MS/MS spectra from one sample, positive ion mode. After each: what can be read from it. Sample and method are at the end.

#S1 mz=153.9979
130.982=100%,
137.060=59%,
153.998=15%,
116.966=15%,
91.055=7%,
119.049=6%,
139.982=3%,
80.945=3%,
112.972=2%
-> Likely inorganic or metal-containing ion. This scan alone may not settle the call. (p = 0.78). RT = 1.1 min

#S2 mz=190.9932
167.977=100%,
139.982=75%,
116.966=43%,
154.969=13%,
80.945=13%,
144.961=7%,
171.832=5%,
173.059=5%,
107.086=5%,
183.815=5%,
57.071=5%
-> Likely inorganic or metal-containing ion. (p = 0.80). RT = 1.1 min

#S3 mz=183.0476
168.024=100% C8H8O2S+•,
183.048=88% C9H11O2S+ precursor,
74.097=60%,
135.044=14% C8H7O2+,
136.052=14% C8H8O2+•,
113.964=14%,
107.050=13% C7H7O+,
155.975=8%,
57.071=7%,
121.065=5% C8H9O+,
131.974=5%,
72.938=4%,
149.060=4% C9H9O2+,
177.957=4%,
116.966=4%,
159.946=3%,
102.948=3%,
81.070=2%
-> Best ion formula, uncertain: C9H11O2S+. This ion alone may not settle the call. (p = 0.77). RT = 1.1 min

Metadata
Organism or sample type: Ulva
Acquired on: Q Exactive HF
Preparation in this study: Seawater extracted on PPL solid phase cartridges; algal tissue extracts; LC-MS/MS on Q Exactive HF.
Sample: material: algal tissue extract; setting: kelp forest site 2
Data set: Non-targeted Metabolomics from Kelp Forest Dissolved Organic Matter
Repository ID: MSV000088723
